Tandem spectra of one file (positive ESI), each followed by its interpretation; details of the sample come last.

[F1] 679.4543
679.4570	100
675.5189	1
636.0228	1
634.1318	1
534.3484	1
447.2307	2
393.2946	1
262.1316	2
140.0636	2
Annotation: Best ion formula, uncertain: C33H68NaO12+. This ion alone may not settle the call. tR 2.2 min.

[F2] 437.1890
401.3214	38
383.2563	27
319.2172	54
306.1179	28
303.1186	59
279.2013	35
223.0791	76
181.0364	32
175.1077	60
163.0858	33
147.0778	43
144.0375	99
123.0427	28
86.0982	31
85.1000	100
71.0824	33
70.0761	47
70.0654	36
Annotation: Low-mass fragments fit 85.1000 C6H13+, 70.0654 C4H8N+. Often a marker: 70.0654 (proline immonium); isomers are possible. No formula scored well. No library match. tR 2.2 min.

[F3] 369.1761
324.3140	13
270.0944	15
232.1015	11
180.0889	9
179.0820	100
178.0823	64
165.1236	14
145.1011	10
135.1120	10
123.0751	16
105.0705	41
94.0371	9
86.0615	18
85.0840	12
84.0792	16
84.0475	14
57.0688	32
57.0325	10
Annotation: C21H25N2O4+; most likely C21H24N2O4 as [M+H]+. No structure assigned. Class: Fluorenes. A better scan would help confirm this. tR 2.2 min.
Possible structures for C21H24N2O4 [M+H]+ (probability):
- Fmoc-Lys-OH, NCCCCC(NC(=O)OCC1c2ccccc2-c2ccccc21)C(=O)O: 0.29
- NC(CCCCNC(=O)OCC1c2ccccc2-c2ccccc21)C(=O)O: 0.12
- something else: 0.59
Annotated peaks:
- 57.0325 C3H5O+
- 57.0688 C4H9+
- 84.0792 C5H10N+
- 105.0705 C8H9+
- 123.0751 C3H11N2O3+
- 135.1120 C5H15N2O2+
- 145.1011 C11H13+
- 165.1236 C6H17N2O3+
- 179.0820 C9H11N2O2+

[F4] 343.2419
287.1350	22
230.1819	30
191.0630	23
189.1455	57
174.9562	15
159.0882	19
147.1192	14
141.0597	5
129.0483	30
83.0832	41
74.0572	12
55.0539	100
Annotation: Composition C17H36NaO5+; not identified further. This ion alone may not settle the call. Much of the strong signal is not assigned to this ion. tR 2.3 min.

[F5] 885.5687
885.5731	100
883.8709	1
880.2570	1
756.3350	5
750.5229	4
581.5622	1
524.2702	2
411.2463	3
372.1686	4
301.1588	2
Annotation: C42H86NaO17+; most likely C42H86O17 as [M+Na]+. No structure assigned. This ion alone may not settle the call. tR 2.3 min.

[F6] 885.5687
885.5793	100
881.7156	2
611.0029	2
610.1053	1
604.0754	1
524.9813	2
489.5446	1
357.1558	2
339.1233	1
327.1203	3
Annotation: Best ion formula, uncertain: C42H86NaO17+. This ion alone may not settle the call. tR 2.3 min.

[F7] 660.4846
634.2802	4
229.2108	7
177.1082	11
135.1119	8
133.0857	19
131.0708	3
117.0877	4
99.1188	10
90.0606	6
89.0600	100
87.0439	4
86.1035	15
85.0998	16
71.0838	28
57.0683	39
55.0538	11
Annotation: [M+NH4]+ of C32H66O12; a weak lead is CCCCCCCCCCOCCOCCOCCOCCOCCOCCOCCOCCOCCOCCOCCO or something close to it. Class: Organooxygen compounds. tR 2.3 min.
Possible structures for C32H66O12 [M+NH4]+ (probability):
- CCCCCCCCCCOCCOCCOCCOCCOCCOCCOCCOCCOCCOCCOCCO: 0.59
- something else: 0.41
Annotated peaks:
- 55.0538 C4H7+
- 57.0683 C4H9+
- 71.0838 C5H11+
- 85.0998 C6H13+
- 89.0600 C4H9O2+
- 133.0857 C6H13O3+

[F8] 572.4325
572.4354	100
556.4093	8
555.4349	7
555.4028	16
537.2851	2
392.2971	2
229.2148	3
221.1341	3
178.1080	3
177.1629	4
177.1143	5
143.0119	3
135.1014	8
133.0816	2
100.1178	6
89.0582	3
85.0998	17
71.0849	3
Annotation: Best ion formula, uncertain: C28H62NO10+. tR 2.3 min.
Annotated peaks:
- 71.0849 C5H11+
- 85.0998 C6H13+
- 89.0582 C4H9O2+
- 135.1014 C6H15O3+
- 177.1629 C13H21+
- 178.1080 C7H16NO4+
- 229.2148 C14H29O2+
- 555.4028 C28H59O10+ loss of NH3
- 556.4093 C27H58NO10+ loss of CH4
- 572.4354 C28H62NO10+ (precursor)

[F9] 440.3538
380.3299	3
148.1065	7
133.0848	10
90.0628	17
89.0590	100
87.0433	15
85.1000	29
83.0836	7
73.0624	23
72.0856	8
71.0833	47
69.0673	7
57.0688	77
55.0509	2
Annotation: C22H50NO7+; most likely C22H46O7 as [M+NH4]+. No structure assigned. tR 2.4 min.
Possible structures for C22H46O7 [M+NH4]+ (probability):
- CCCCCCCCCCOCCOCCOCCOCCOCCOCCO: 0.46
- CC(C)CCCCCCCOCCOCCOCCOCCOCCOCCO: 0.08
- CCCCCCCC(C)COCCOCCOCCOCCOCCOCCO: 0.03
- something else: 0.43
Annotated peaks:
- 57.0688 C4H9+
- 85.1000 C6H13+
- 87.0433 C4H7O2+
- 89.0590 C4H9O2+
- 133.0848 C6H13O3+

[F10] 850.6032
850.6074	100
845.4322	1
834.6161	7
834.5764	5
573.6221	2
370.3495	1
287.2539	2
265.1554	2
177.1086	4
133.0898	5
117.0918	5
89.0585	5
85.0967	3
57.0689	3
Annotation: Best ion formula, uncertain: C41H88NO16+. Class: Organooxygen compounds. A better scan would help confirm this. tR 2.4 min.
Annotated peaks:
- 57.0689 C4H9+
- 89.0585 C4H9O2+
- 117.0918 C6H13O2+
- 265.1554 C19H21O+
- 834.5764 C40H84NO16+ loss of CH4
- 850.6074 C41H88NO16+ (precursor)

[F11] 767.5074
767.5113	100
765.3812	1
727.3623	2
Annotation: Best ion formula, uncertain: C37H76NaO14+. This ion alone may not settle the call. tR 2.4 min.

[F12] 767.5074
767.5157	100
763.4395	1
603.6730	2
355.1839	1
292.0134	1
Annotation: Best ion formula, uncertain: C37H76NaO14+. This ion alone may not settle the call. tR 2.4 min.

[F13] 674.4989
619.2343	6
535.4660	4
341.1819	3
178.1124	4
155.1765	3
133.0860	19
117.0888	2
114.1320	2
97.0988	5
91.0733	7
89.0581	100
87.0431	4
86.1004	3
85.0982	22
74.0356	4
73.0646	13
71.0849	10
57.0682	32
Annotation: [M+NH4]+ of C33H68O12; a weak lead is CCCCCCCCCCCOCCOCCOCCOCCOCCOCCOCCOCCOCCOCCOCCO or something close to it. Class: Organooxygen compounds. tR 2.4 min.
Possible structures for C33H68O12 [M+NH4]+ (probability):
- CCCCCCCCCCCOCCOCCOCCOCCOCCOCCOCCOCCOCCOCCOCCO: 0.64
- something else: 0.36
Annotated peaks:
- 57.0682 C4H9+
- 71.0849 C5H11+
- 73.0646 C4H9O+
- 87.0431 C4H7O2+
- 89.0581 C4H9O2+
- 133.0860 C6H13O3+

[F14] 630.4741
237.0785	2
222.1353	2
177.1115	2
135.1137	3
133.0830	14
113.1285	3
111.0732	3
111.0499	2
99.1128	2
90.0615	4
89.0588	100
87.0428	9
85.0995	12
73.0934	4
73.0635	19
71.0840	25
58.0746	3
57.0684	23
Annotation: [M+NH4]+ of C31H64O11; a weak lead is CCCCCCCCCCCOCCOCCOCCOCCOCCOCCOCCOCCOCCOCCO or something close to it. Class: Organooxygen compounds. tR 2.4 min.
Possible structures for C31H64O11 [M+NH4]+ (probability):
- CCCCCCCCCCCOCCOCCOCCOCCOCCOCCOCCOCCOCCOCCO: 0.58
- something else: 0.42
Annotated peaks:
- 57.0684 C4H9+
- 71.0840 C5H11+
- 73.0635 C4H9O+
- 85.0995 C6H13+
- 87.0428 C4H7O2+
- 89.0588 C4H9O2+

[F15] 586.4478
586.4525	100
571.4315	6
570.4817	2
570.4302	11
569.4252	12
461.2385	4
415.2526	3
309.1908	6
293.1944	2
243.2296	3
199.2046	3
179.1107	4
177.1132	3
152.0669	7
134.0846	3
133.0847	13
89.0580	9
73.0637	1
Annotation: C29H64NO10+; most likely C29H60O10 as [M+NH4]+. No structure assigned. Class: Organooxygen compounds. A better scan would help confirm this. tR 2.5 min.
Possible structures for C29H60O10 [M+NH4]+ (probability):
- CCCCCCCCCCCOCCOCCOCCOCCOCCOCCOCCOCCOCCO: 0.41
- something else: 0.59
Annotated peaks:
- 73.0637 C4H9O+
- 89.0580 C4H9O2+
- 133.0847 C6H13O3+
- 177.1132 C8H17O4+
- 199.2046 C13H27O+
- 243.2296 C15H31O2+
- 293.1944 C14H29O6+
- 309.1908 C14H29O7+
- 415.2526 C18H39O10+
- 569.4252 C29H61O10+ loss of NH3
- 586.4525 C29H64NO10+ (precursor)

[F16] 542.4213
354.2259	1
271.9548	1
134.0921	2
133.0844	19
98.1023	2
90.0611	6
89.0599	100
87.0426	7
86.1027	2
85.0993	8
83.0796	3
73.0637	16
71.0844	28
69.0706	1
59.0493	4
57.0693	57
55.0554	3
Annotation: [M+NH4]+ of C27H56O9; a weak lead is CCCCCCCCCCCOCCOCCOCCOCCOCCOCCOCCOCCO or something close to it. Class: Organooxygen compounds. tR 2.5 min.
Possible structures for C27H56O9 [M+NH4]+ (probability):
- CCCCCCCCCCCOCCOCCOCCOCCOCCOCCOCCOCCO: 0.58
- something else: 0.42
Annotated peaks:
- 57.0693 C4H9+
- 59.0493 C3H7O+
- 71.0844 C5H11+
- 73.0637 C4H9O+
- 85.0993 C6H13+
- 87.0426 C4H7O2+
- 89.0599 C4H9O2+
- 133.0844 C6H13O3+

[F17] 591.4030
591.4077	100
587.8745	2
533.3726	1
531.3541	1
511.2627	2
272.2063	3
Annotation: Best ion formula, uncertain: C29H60NaO10+. This ion alone may not settle the call. tR 2.5 min.

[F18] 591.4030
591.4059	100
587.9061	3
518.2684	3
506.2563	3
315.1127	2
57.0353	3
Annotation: Composition C29H60NaO10+; not identified further. This ion alone may not settle the call. tR 2.5 min.

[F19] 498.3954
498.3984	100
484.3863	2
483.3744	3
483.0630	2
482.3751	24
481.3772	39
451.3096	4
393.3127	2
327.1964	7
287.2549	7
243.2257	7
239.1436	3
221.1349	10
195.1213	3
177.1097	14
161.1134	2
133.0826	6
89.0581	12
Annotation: Composition C25H56NO8+; not identified further. A better scan would help confirm this. tR 2.5 min.

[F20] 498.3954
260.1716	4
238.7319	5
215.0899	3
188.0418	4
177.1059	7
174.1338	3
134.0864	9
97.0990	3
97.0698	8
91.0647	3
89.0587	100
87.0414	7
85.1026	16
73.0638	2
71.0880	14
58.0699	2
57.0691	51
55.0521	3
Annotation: C25H56NO8+; most likely C25H52O8 as [M+NH4]+. No structure assigned. A better scan would help confirm this. tR 2.5 min.
Possible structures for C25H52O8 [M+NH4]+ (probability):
- CCCCCCCCCCCOCCOCCOCCOCCOCCOCCOCCO: 0.24
- CCCCCCCOCCOCCOCCOCCOCCOCCOCCOCCCC: 0.04
- something else: 0.72
Annotated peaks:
- 57.0691 C4H9+
- 89.0587 C4H9O2+

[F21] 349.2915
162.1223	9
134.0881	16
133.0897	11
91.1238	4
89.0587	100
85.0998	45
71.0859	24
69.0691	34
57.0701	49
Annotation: [M+H]+ of C19H40O5; a weak lead is 2-[2-[2-(2-undecoxyethoxy)ethoxy]ethoxy]ethanol, CCCCCCCCCCCOCCOCCOCCOCCO or something close to it. Class: Organooxygen compounds. tR 2.5 min.
Possible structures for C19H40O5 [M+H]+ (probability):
- 2-[2-[2-(2-undecoxyethoxy)ethoxy]ethoxy]ethanol, CCCCCCCCCCCOCCOCCOCCOCCO: 0.69
- something else: 0.31
Annotated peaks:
- 57.0701 C4H9+
- 69.0691 C5H9+
- 71.0859 C5H11+
- 85.0998 C6H13+

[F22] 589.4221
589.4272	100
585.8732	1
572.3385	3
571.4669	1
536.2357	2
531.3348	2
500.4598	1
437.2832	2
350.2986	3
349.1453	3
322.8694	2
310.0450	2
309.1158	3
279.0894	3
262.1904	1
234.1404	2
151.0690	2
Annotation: Best ion formula, uncertain: C30H62NaO9+. This ion alone may not settle the call. tR 2.8 min.

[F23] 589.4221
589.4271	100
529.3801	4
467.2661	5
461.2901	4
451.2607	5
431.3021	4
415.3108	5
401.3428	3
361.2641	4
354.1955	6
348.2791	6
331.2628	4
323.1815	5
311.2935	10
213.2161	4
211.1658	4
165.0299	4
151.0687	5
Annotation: Best ion formula, uncertain: C30H62NaO9+. This ion alone may not settle the call. tR 2.8 min.

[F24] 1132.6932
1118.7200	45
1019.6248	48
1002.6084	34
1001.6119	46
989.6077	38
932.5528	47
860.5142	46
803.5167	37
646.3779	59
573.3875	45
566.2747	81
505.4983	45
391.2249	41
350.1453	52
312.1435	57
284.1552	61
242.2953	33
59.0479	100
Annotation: Low-mass fragments fit 59.0479 C3H7O+. No formula scored well. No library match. tR 2.8 min.

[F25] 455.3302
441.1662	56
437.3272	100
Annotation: Best ion formula, uncertain: C24H48NaO6+. A better scan would help confirm this. tR 2.8 min.

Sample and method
Sample origin: Antarctic bacteria
MS platform: Agilent QTOF
Medium: M1
Treatment: sodium nitroprusside (SNP)
Project: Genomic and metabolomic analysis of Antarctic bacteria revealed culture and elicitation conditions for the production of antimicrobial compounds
